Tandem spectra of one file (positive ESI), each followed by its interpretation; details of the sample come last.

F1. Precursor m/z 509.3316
high (> 20 %): m/z 165.091 [C10H13O2+]	205.123 [C13H17O2+]	245.047	285.079 [C13H17O5S+]
mid (5–20 %): m/z 246.050	247.053	286.087
low (≤ 5 %): m/z 123.118	179.103	191.103	489.294
-> Ion C29H49O5S+, likely [M+H]+ of C29H48O5S; structure open. (p = 0.87). It comes off at 420 s.
Chance of each structure for C29H48O5S [M+H]+: Cc1c(C)c2c(c(C)c1OS(=O)(=O)O)CCC(C)(C=CCC(C)CCCC(C)CCCC(C)C)O2 (in silico) 10%; not listed 90%

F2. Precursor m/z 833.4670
high (> 20 %): m/z 833.468 [C43H70NaO14+ precursor]
mid (5–20 %): m/z 413.269 [C26H37O4+]
low (≤ 5 %): m/z 440.188	443.238 [C33H31O+]	445.173 [C20H29O11+]
-> Tentative composition C43H70NaO14+. This scan alone may not settle the call. (p = 0.82). It comes off at 351 s.

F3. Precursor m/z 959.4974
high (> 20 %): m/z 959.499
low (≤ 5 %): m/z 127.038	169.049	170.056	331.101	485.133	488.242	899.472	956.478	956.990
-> Ion formula C49H76NaO17+; adduct and structure open. Another ion of the same compound would help confirm this. It comes off at 418 s.

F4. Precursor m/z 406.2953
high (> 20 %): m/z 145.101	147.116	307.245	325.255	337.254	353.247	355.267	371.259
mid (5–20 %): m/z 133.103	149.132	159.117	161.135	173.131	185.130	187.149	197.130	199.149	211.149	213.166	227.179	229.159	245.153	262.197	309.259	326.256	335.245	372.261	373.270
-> Ion C24H40NO4+, likely [M+NH4]+ of C24H36O4; structure open. It comes off at 372 s.

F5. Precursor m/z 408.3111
high (> 20 %): m/z 337.253 [C24H33O+]	355.264 [C24H35O2+]	356.267
mid (5–20 %): m/z 107.085 [C8H11+]	133.101 [C10H13+]	135.117 [C10H15+]	145.101 [C11H13+]	147.117 [C11H15+]	157.102 [C12H13+]	159.117 [C12H15+]	161.132 [C12H17+]	173.133 [C13H17+]	185.132 [C14H17+]	187.150	199.148 [C15H19+]	201.163 [C15H21+]	211.148 [C16H19+]	213.164 [C16H21+]	227.179	229.159	231.176	247.170 [C16H23O2+]	285.223	319.243 [C24H31+]	320.247	338.256	357.275	373.273 [C24H37O3+]
-> Tentatively 7alpha-hydroxy-3-oxo-5beta-cholan-24-oate, CC(CCC(=O)O)C1CCC2C3C(O)CC4CC(=O)CCC4(C)C3CCC12C or a related isomer (C24H38O4, [M+NH4]+). Likely class: Steroids and steroid derivatives. (p = 0.67). It comes off at 386 s.
Chance of each structure for C24H38O4 [M+NH4]+: 7alpha-hydroxy-3-oxo-5beta-cholan-24-oate, CC(CCC(=O)O)C1CCC2C3C(O)CC4CC(=O)CCC4(C)C3CCC12C 40%; 12alpha-hydroxy-3-oxo-5beta-cholan-24-oate, CC(CCC(=O)O)C1CCC2C3CCC4CC(=O)CCC4(C)C3CC(O)C12C 24%; 3beta-Hydroxy-11-oxo-5beta-cholan-24-oic Acid, CC(CCC(=O)O)C1CCC2C3CCC4CC(O)CCC4(C)C3C(=O)CC12C 6%; CC(CCC(=O)O)C1CCC2C3CC(=O)C4CC(O)CCC4(C)C3CCC12C 5%; not listed 25%

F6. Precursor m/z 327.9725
high (> 20 %): m/z 142.006 [C6H5ClNO+]	264.986 [C8H4ClF6O+]	291.997 [C9H5ClF6NO+]	293.005 [C9H6ClF6NO+•]	327.973 [C9H6Cl2F6NO+ precursor]
mid (5–20 %): m/z 109.033	114.994 [C5H4ClO+]	116.991	140.997	143.011	144.002	160.979	162.975	266.983	293.990
low (≤ 5 %): m/z 114.011 [C5H5ClN+]	118.987 [C2H3ClF3+]	128.996	151.002	177.983 [C6H6Cl2NO+]	178.972	265.985	286.316	295.001
-> Ion C9H6Cl2F6NO+, likely [M+H]+ of C9H5Cl2F6NO; structure open. (p = 0.89). It comes off at 405 s.
Chance of each structure for C9H5Cl2F6NO [M+H]+: 2,5-dichloro-4-(1,1,2,3,3,3-hexafluoropropoxy)aniline, Nc1cc(Cl)c(OC(F)(F)C(F)C(F)(F)F)cc1Cl 48%; Nc1c(Cl)cc(OC(F)(F)C(F)C(F)(F)F)cc1Cl (in silico) 3%; not listed 49%

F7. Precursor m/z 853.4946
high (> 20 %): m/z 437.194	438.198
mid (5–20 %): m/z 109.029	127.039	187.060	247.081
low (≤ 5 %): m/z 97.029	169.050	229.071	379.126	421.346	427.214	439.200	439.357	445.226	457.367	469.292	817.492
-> Ion formula C45H73O15+; adduct and structure open. It comes off at 371 s.

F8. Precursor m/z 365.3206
high (> 20 %): m/z 155.086 [C12H11+]	169.101 [C13H13+]	170.108 [C13H14+•]	171.117 [C13H15+]	183.117 [C14H15+]	184.125 [C14H16+•]	196.127	211.149 [C16H19+]	237.164 [C18H21+]	252.189 [C19H24+•]	283.243 [C21H31+]	297.261	309.256	365.324 [C27H41+ precursor]
mid (5–20 %): m/z 141.070 [C11H9+]	143.085 [C11H11+]	145.102 [C11H13+]	157.102 [C12H13+]	185.129	195.117 [C15H15+]	197.132 [C15H17+]	210.141	212.151	223.145	253.194	284.245	310.261	323.275 [C24H35+]
-> Tentative composition C27H41+. (p = 0.75). It comes off at 421 s.
Chance of each structure: Cc1cc2c(c3c1C(C(C)CCCC(C)C)CC3)CCC1CC(O)CCC21C as [M+H-H2O]+ 9%; Cc1c2c(cc3c1CCC1(C)C3CCC1C(C)CCCC(C)C)C=CCC2 as [M+H]+ 5%; not listed 86%

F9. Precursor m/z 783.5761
high (> 20 %): m/z 337.253 [C24H33O+]	355.264 [C24H35O2+]	356.267	357.279 [C24H37O2+]	358.283	373.274 [C24H37O3+]
mid (5–20 %): m/z 338.257	339.268 [C24H35O+]	374.278
low (≤ 5 %): m/z 147.117	161.133	175.149	195.138	213.164	215.180	221.154	229.159	235.169	243.211	247.170	261.186	285.223	313.217	319.243 [C24H31+]	321.258	340.272	359.286	375.286
-> Tentatively CC(CCC(=O)O)C1CCC2C3C(O)CC4CC(OC(=O)CCC(C)C5CCC6C7C(O)CC8CC(O)CCC8(C)C7CC(O)C56C)CCC4(C)C3CCC12C or a related isomer (C48H78O8, [M+H]+). (p = 0.52). It comes off at 384 s.
Chance of each structure for C48H78O8 [M+H]+: CC(CCC(=O)O)C1CCC2C3C(O)CC4CC(OC(=O)CCC(C)C5CCC6C7C(O)CC8CC(O)CCC8(C)C7CC(O)C56C)CCC4(C)C3CCC12C 38%; CC(CCC(=O)OC1CCC2(C)C(C1)CC(O)C1C2CC(O)C2(C)C(C(C)CCC(=O)O)CCC12)C1CCC2C3CCC4CC(O)CCC4(C)C3CC(O)C12C 10%; CC(CCC(=O)OC1CCC2(C)C(C1)CC(O)C1C2CC(O)C2(C)C(C(C)CCC(=O)O)CCC12)C1CCC2C3C(O)CC4CC(O)CCC4(C)C3CCC12C 7%; not listed 45%

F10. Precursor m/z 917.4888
high (> 20 %): m/z 917.491 [C47H74NaO16+ precursor]
low (≤ 5 %): m/z 289.089 [C10H18NaO8+]	335.149 [C18H23O6+]
-> Tentative composition C47H74NaO16+. This scan alone may not settle the call. (p = 0.77). It comes off at 391 s.

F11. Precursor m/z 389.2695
high (> 20 %): m/z 165.091 [C10H13O2+]
mid (5–20 %): m/z 107.086 [C8H11+]	137.095	147.117 [C11H15+]	148.120	149.097 [C10H13O+]	163.113	166.096	177.091 [C11H13O2+]	191.106 [C12H15O2+]	192.110	203.104	205.123 [C13H17O2+]	209.129	213.159	216.117	227.144 [C16H19O+]	231.142	245.153	325.253 [C23H33O+]	343.259	353.246	371.259 [C24H35O3+]
low (≤ 5 %): m/z 97.101 [C7H13+]	111.115	190.096	199.148 [C15H19+]
-> Ion C24H37O4+, likely [M+H]+ of C24H36O4; structure open. (p = 0.86). It comes off at 420 s.
Chance of each structure for C24H36O4 [M+H]+: CC(=CCCC(C)CCCC1(C)CCc2c(C)c(O)c(C)c(C)c2O1)C(=O)O (in silico) 15%; CCCCCCCC=CC1(C)CCc2c(C)c(OCC(=O)O)c(C)c(C)c2O1 9%; not listed 76%

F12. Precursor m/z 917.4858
high (> 20 %): m/z 917.489 [C47H74NaO16+ precursor]
low (≤ 5 %): m/z 109.029 [C6H5O2+]	169.052	914.484
-> Tentative composition C47H74NaO16+. This scan alone may not settle the call. (p = 0.74). It comes off at 393 s.

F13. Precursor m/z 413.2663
high (> 20 %): m/z 413.266 [C24H38NaO4+ precursor]
mid (5–20 %): m/z 337.253 [C24H33O+]	355.263 [C24H35O2+]	356.267	357.278	411.223
low (≤ 5 %): m/z 107.086 [C8H11+]	119.087	121.102 [C9H13+]	133.102 [C10H13+]	135.116	145.102 [C11H13+]	147.117 [C11H15+]	159.118 [C12H15+]	161.133 [C12H17+]	171.118 [C13H15+]	173.132 [C13H17+]	175.149 [C13H19+]	187.149 [C14H19+]	199.150	201.164 [C15H21+]	211.147	213.164 [C16H21+]	247.170 [C16H23O2+]	261.185 [C17H25O2+]	319.242 [C24H31+]	338.256	373.272
-> Ion C24H38NaO4+, likely [M+Na]+ of C24H38O4; structure open. Likely class: Steroids and steroid derivatives. (p = 0.95). It comes off at 384 s.
Chance of each structure for C24H38O4 [M+Na]+: Apocholic acid, CC(CCC(=O)O)C1CCC2=C3CCC4CC(O)CCC4(C)C3CC(O)C21C 30%; 3a,7k-chenodeoxy-cholic-acid, CC(CCC(=O)O)C1CCC2C3C(=O)CC4CC(O)CCC4(C)C3CCC12C 17%; 7alpha,12alpha-Dihydroxy-5beta-chol-3-en-24-oic Acid, CC(CCC(=O)O)C1CCC2C3C(O)CC4C=CCCC4(C)C3CC(O)C12C 3%; not listed 50%

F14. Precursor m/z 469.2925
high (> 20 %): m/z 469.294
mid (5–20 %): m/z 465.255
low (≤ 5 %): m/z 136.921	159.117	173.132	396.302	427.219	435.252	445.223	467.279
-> Tentative composition C27H42NaO5+. This scan alone may not settle the call. It comes off at 356 s.

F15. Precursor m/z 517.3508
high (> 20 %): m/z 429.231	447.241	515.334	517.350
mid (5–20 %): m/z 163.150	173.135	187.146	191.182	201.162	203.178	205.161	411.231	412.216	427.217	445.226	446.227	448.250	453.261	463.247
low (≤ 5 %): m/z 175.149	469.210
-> Tentative composition C29H50NaO6+. This scan alone may not settle the call. It comes off at 375 s.

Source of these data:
Organism or sample type: Acinonyx jubatus
Acquired on: maXis
Preparation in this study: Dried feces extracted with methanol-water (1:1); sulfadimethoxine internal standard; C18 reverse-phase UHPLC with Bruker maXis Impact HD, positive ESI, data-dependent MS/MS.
Sample metadata: treatment: diet change to new meat diet; time: DAY 12; method: C18 positive ESI maXis; health: healthy; material: feces
Data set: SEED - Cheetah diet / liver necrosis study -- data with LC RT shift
